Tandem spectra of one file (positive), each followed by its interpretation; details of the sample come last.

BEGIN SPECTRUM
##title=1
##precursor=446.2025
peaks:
301.144 [446] <C18H21O4+> | 393.155 [1000] <C20H25O8+ (loss of 2 H2O + NH3)> | 429.174 [823] | 446.202 [406] <C20H32NO10+ (precursor)>
END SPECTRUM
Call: Best ion formula, uncertain: C20H32NO10+. Estimated probability 0.53.

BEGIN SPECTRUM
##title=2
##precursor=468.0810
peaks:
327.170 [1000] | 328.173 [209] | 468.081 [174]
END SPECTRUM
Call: Ranked ion formulas (unconfirmed): C20H23ClN3O4S2+ (57% of fragment height). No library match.

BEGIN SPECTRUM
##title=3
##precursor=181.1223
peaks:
81.070 [132] <C6H9+> | 84.960 [322] | 93.070 [154] <C7H9+ (loss of C4H8O2)> | 101.003 [180] | 102.999 [210]
119.086 [154] <C9H11+ (loss of C2H6O2)> | 121.101 [337] <C9H13+ (loss of C2H4O2)> | 135.117 [241] <C10H15+ (loss of CH2O2)> | 145.101 [430] <C11H13+ (loss of 2 H2O)> | 151.112 [126] <C10H15O+ (loss of CH2O)>
163.112 [1000] <C11H15O+ (loss of H2O)> | 181.122 [280] <C11H17O2+ (precursor)>
END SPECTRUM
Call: Tentatively Dihydroactinidiolide, CC1(C)CCCC2(C)OC(=O)C=C12 (C11H16O2, [M+H]+). Estimated probability 0.68.
Ranked candidates for C11H16O2 [M+H]+: Dihydroactinidiolide, CC1(C)CCCC2(C)OC(=O)C=C12 (68%); other (32%)

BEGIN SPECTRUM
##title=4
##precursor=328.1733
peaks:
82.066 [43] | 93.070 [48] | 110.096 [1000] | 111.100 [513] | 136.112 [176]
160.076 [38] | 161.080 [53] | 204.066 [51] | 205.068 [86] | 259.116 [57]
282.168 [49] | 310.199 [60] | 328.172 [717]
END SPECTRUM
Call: Ion C19H23N2O3+, likely [M+H]+ of C19H22N2O3; structure open. The selected precursor is its M+1 isotope peak. Estimated probability 0.87.

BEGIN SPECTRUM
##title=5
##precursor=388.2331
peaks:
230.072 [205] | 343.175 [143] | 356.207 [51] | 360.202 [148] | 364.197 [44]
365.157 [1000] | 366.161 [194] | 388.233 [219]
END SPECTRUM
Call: Losses from the precursor: C2H4 to 360.202, C2H7N to 343.175. No formula scored well. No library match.

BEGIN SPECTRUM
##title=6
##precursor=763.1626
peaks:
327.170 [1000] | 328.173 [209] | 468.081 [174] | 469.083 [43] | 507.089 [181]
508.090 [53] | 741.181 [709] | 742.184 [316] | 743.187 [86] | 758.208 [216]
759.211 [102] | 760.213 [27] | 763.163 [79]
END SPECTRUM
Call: Ion formula C39H32NaO15+; adduct and structure open. Another ion of the same compound would help confirm this.

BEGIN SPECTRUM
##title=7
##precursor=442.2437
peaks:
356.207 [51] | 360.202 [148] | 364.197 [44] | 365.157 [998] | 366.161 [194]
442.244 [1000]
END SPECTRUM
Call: Best ion formula, uncertain: C22H36NO8+.

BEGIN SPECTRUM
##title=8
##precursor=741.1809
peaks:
111.044 [77] <C6H7O2+> | 123.044 [213] <C7H7O2+> | 135.044 [185] <C8H7O2+> | 137.023 [270] <C7H5O3+> | 139.039 [103] <C7H7O3+>
153.018 [74] <C7H5O4+> | 153.055 [95] <C8H9O3+> | 163.039 [585] <C9H7O3+> | 179.034 [989] <C9H7O4+> | 247.060 [281] <C13H11O5+>
289.070 [586] <C15H13O6+> | 339.050 [82] <C18H11O7+> | 341.065 [89] <C18H13O7+> | 391.080 [102] | 409.092 [145] <C22H17O8+>
433.092 [139] <C24H17O8+> | 451.102 [1000] <C24H19O9+> | 571.122 [137] <C31H23O11+>
END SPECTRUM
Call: Likely cinchonain IIa, O=C1CC(c2ccc(O)c(O)c2)c2c(cc(O)c3c2OC(c2ccc(O)c(O)c2)C(O)C3c2c(O)cc(O)c3c2OC(c2ccc(O)c(O)c2)C(O)C3)O1 (C39H32O15, [M+H]+). Estimated probability 0.74.
Ranked candidates for C39H32O15 [M+H]+: cinchonain IIa, O=C1CC(c2ccc(O)c(O)c2)c2c(cc(O)c3c2OC(c2ccc(O)c(O)c2)C(O)C3c2c(O)cc(O)c3c2OC(c2ccc(O)c(O)c2)C(O)C3)O1 (74%); other (26%)
